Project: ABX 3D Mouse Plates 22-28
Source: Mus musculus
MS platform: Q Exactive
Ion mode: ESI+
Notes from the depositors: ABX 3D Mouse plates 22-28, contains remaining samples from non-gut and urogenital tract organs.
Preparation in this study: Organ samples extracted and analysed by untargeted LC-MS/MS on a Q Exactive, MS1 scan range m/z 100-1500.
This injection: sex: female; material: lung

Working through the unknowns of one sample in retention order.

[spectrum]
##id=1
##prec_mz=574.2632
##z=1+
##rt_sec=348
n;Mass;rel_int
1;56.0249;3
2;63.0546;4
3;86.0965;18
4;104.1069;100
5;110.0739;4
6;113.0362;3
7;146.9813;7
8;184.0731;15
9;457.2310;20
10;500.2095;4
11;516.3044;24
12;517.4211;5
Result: Small ions: 104.1069 C5H14NO+, 86.0965 C5H12N+. Possible markers: 104.1069 (choline).

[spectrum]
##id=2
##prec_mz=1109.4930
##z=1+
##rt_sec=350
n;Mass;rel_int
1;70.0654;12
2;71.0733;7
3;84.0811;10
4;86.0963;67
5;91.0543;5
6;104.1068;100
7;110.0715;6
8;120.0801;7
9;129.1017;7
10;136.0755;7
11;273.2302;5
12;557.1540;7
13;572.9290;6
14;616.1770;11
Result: Small ions: 136.0755 C8H10NO+, 129.1017 C6H13N2O+, 120.0801 C8H10N+, 110.0715 C5H8N3+, 104.1068 C5H14NO+, 86.0963 C5H12N+, 84.0811 C5H10N+, 70.0654 C4H8N+. Possible markers: 104.1068 (choline), 86.0963 (leucine or isoleucine immonium).

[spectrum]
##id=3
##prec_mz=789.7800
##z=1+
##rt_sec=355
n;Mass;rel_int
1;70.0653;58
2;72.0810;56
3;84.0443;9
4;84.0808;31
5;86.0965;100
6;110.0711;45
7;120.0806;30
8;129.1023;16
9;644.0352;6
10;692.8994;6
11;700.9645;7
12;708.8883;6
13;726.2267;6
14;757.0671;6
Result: Small ions: 129.1023 C6H13N2O+, 120.0806 C8H10N+, 110.0711 C5H8N3+, 86.0965 C5H12N+, 84.0808 C5H10N+, 84.0443 C4H6NO+, 72.0810 C4H10N+, 70.0653 C4H8N+. Possible markers: 120.0806 (phenylalanine immonium), 110.0711 (histidine immonium), 84.0808 (lysine or pipecolate immonium).

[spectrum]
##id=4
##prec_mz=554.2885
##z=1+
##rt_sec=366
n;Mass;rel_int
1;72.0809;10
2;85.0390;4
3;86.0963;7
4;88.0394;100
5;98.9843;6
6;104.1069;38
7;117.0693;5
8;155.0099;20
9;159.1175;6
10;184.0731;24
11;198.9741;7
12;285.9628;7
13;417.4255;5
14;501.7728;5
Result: Small ions: 104.1069 C5H14NO+, 88.0394 C3H6NO2+, 86.0963 C5H12N+, 72.0809 C4H10N+. Possible markers: 104.1069 (choline).

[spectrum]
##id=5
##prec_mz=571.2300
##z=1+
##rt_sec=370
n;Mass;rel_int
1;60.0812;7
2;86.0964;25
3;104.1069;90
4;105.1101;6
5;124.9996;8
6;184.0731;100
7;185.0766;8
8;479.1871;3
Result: Small ions: 104.1069 C5H14NO+, 86.0964 C5H12N+, 60.0812 C3H10N+. Possible markers: 104.1069 (choline).

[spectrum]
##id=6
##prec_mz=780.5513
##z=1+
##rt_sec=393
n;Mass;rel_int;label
1;54.9298;5;
2;67.0546;7;C5H7+
3;74.0705;6;
4;81.0696;8;C6H9+
5;86.0964;57;C5H12N+
6;95.0853;9;C7H11+
7;140.0312;7;C4H7NNaO3+
8;146.1766;9;
9;146.9816;100;C2H5NaO4P+
10;184.0727;14;
11;254.9350;6;
12;369.8586;7;
13;373.4350;7;
14;597.4803;10;
Result: Best ion formula, uncertain: C42H80NNaO8P+. Estimated probability 0.88.

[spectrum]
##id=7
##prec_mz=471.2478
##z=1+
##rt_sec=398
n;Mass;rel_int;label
1;68.9546;5;
2;95.0853;8;C7H11+
3;134.9815;37;CH5NaO4P+
4;165.1018;5;
5;217.7615;6;
6;337.2721;12;
7;377.2687;6;
8;471.2474;100;C22H41NaO7P+ (precursor)
Result: Tentatively CCCCCC=CCC=CCCCCCCCC(=O)OCC(O)COP(=O)(O)OC or a related isomer (C22H41O7P, [M+Na]+). Estimated probability 0.52.
Structure candidates for C22H41O7P [M+Na]+, most likely first: CCCCCC=CCC=CCCCCCCCC(=O)OCC(O)COP(=O)(O)OC: 52%; CCCCCC=CCC=CCCCCCCCC(=O)OC(CO)COP(=O)(O)OC (in silico): 5%; none of these: 43%

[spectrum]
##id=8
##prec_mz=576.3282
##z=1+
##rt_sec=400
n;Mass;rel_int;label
1;67.0545;23;C5H7+
2;79.0544;7;C6H7+
3;81.0700;25;C6H9+
4;88.0392;100;C3H6NO2+
5;93.0697;11;C7H9+
6;95.0853;32;C7H11+
7;98.9840;27;H4O4P+
8;106.0498;66;C3H8NO3+
9;109.1012;13;C8H13+
10;121.1012;11;C9H13+
11;135.1161;8;C10H15+
12;155.0098;20;C3H8O5P+
13;317.2827;26;C22H37O+
14;391.3207;77;C25H43O3+
Result: A weak lead: LPS 22:3, C28H50NO9P, [M+H]+. Estimated probability 0.65.

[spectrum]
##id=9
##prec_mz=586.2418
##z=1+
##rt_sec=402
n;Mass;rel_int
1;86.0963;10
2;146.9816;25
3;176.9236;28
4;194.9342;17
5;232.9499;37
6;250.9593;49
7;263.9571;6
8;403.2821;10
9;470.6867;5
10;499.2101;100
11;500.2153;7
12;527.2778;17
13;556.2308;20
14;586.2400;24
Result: Precursor loses CH2O to 556.2308. Small ions: 86.0963 C5H12N+.

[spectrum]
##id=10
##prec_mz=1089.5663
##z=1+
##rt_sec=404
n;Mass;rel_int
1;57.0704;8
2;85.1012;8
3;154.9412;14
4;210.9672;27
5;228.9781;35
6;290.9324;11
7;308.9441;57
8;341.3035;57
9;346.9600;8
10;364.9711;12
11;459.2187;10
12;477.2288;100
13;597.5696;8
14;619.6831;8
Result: Small ions: 85.1012 C6H13+, 57.0704 C4H9+.

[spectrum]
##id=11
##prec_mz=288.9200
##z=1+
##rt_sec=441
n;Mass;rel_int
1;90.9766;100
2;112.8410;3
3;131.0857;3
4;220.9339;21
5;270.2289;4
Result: Reads as inorganic or metal-containing ion. Estimated probability 0.65.

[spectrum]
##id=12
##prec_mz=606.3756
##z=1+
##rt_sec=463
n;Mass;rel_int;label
1;60.0449;15;C2H6NO+
2;67.0547;20;C5H7+
3;69.0701;8;C5H9+
4;81.0700;29;C6H9+
5;83.0856;17;C6H11+
6;88.0393;100;C3H6NO2+
7;95.0855;36;C7H11+
8;98.9841;22;H4O4P+
9;106.0497;58;C3H8NO3+
10;109.1010;15;C8H13+
11;155.0105;29;C3H8O5P+
12;347.3296;23;C24H43O+
13;421.3679;64;C27H49O3+
14;422.3707;7;
Result: Likely the lipid LPS 24:2 (C30H56NO9P, [M+H]+). Estimated probability 0.71.

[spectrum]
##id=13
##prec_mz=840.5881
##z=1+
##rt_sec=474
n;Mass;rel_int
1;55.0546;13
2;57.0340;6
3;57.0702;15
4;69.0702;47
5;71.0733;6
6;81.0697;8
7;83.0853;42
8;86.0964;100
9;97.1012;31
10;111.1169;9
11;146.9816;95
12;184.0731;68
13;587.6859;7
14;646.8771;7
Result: Small ions: 111.1169 C8H15+, 97.1012 C7H13+, 86.0964 C5H12N+, 83.0853 C6H11+, 81.0697 C6H9+, 69.0702 C5H9+, 57.0702 C4H9+, 55.0546 C4H7+.

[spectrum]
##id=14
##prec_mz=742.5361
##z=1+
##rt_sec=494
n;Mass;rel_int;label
1;57.0704;13;C4H9+
2;71.0857;5;C5H11+
3;81.0699;4;C6H9+
4;85.1014;5;C6H13+
5;86.0964;45;C5H12N+
6;95.0855;8;C7H11+
7;109.1006;7;C8H13+
8;146.9816;100;C2H5NaO4P+
9;184.0728;30;
10;256.1667;4;
11;283.3528;4;
12;317.7780;4;
13;537.4842;8;C32H66NaO4+
14;559.4699;7;
Result: Likely formula C39H78NO8P ([M+Na]+, ion C39H78NNaO8P+). Estimated probability 0.89.

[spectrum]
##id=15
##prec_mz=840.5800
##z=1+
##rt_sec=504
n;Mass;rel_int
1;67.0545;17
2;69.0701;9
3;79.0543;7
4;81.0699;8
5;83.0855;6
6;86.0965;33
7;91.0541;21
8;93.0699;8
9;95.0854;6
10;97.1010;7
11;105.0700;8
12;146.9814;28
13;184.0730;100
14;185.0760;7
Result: Small ions: 105.0700 C8H9+, 97.1010 C7H13+, 95.0854 C7H11+, 93.0699 C7H9+, 91.0541 C7H7+, 86.0965 C5H12N+, 83.0855 C6H11+, 81.0699 C6H9+, 79.0543 C6H7+, 69.0701 C5H9+, 67.0545 C5H7+. Possible markers: 91.0541 (benzyl or tropylium).

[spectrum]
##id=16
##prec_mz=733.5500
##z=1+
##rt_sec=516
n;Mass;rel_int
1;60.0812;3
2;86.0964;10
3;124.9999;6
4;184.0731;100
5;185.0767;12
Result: Ranked ion formulas (unconfirmed): C39H78N2O8P+ 0.14. Small ions: 86.0964 C5H12N+.

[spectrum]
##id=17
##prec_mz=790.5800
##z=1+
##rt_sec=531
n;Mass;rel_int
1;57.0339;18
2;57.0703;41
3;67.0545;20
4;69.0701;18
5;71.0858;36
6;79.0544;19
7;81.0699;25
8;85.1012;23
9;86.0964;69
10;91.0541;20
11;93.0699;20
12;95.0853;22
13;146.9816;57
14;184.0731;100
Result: Small ions: 95.0853 C7H11+, 93.0699 C7H9+, 91.0541 C7H7+, 86.0964 C5H12N+, 85.1012 C6H13+, 81.0699 C6H9+, 79.0544 C6H7+, 71.0858 C5H11+, 69.0701 C5H9+, 67.0545 C5H7+, 57.0703 C4H9+, 57.0339 C3H5O+. Possible markers: 91.0541 (benzyl or tropylium).

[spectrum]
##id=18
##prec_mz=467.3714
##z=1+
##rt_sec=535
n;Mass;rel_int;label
1;57.0703;34;C4H9+
2;67.0545;56;C5H7+
3;71.0857;14;C5H11+
4;81.0700;9;C6H9+
5;83.0854;12;C6H11+
6;85.1010;10;C6H13+
7;95.0852;14;C7H11+
8;109.1010;100;C8H13+
9;119.0854;8;C9H11+
10;161.9779;6;
11;173.1168;25;C9H17O3+
12;413.1242;6;
13;467.3729;56;C28H51O5+ (precursor)
Result: Best ion formula, uncertain: C28H51O5+. Estimated probability 0.81.

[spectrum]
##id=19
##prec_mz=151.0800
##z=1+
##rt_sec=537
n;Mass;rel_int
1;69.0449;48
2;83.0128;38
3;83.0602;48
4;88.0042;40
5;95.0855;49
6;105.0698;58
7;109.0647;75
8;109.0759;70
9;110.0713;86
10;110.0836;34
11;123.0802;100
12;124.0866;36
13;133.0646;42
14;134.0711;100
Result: Unknown.

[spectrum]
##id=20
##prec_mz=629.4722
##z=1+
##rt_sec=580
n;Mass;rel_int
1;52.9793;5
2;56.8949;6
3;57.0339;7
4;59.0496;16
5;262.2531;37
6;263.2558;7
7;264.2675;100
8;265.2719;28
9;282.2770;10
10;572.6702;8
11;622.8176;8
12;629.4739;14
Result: Small ions: 59.0496 C3H7O+, 57.0339 C3H5O+.

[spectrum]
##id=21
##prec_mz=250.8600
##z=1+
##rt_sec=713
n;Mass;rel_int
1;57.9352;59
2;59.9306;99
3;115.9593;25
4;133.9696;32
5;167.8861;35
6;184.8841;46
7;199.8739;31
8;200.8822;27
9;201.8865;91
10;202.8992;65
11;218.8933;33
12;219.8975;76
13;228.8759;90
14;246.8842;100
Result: Reads as inorganic or metal-containing ion. Estimated probability 0.65.
